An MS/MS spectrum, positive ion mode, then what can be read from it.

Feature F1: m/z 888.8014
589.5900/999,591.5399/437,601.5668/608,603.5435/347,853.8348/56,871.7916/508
Best ion formula, uncertain: C56H106NO6+. Confidence 0.80. tR 28.0 min.
Peak formulas, by exact mass: 589.5900 = C40H77O2+

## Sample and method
Mass spectrometer: LTQ Velos ETD
Preparation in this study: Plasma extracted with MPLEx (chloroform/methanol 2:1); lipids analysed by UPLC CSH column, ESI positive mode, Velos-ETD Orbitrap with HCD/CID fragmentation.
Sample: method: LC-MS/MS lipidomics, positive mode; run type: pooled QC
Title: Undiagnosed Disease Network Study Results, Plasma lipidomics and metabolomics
